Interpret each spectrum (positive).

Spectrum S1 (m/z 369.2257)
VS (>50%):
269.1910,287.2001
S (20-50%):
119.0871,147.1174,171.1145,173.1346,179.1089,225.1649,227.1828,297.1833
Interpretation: Ion formula probably C20H33O6+. This ion alone may not settle the call. Retention time: 209 s.

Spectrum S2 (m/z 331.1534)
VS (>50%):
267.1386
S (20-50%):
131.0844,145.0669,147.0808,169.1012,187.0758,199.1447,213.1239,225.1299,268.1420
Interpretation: Ion C19H23O5+, likely [M+H]+ of C19H22O5; structure open. Retention time: 215 s.

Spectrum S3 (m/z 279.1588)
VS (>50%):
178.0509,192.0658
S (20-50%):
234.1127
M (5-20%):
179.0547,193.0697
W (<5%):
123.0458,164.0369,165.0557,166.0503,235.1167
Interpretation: Composition C16H23O4+; not identified further. A better scan would help confirm this. Much of the strong signal is not assigned to this ion. Retention time: 213 s.

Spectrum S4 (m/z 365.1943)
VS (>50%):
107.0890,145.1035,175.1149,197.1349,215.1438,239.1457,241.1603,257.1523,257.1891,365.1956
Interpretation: Composition C20H29O6+; not identified further. A better scan would help confirm this. Retention time: 203 s.

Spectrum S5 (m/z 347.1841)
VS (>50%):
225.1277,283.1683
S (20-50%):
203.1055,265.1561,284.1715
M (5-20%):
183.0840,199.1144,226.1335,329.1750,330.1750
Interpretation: Composition C20H27O5+; not identified further. A better scan would help confirm this. Retention time: 207 s.

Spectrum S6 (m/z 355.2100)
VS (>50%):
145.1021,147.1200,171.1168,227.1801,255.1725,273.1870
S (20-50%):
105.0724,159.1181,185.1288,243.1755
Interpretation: Ion formula probably C19H31O6+. A better scan would help confirm this. Retention time: 217 s.

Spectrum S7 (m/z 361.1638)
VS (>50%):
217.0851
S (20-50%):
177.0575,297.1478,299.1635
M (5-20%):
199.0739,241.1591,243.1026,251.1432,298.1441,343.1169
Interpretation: Ion formula probably C20H25O6+. A better scan would help confirm this. Retention time: 217 s.

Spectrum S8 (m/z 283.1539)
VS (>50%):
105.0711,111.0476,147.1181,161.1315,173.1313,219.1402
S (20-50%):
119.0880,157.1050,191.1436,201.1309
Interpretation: Ion C15H23O5+, likely [M+H]+ of C15H22O5; structure open. Much of the strong signal is not assigned to this ion. Retention time: 210 s.

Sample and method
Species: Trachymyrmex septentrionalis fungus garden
Acquired on: maXis
Extract: dichloromethane:methanol 2:1
Time: day 4
Material: fungus garden
Treatment: untreated (dry)
Dataset: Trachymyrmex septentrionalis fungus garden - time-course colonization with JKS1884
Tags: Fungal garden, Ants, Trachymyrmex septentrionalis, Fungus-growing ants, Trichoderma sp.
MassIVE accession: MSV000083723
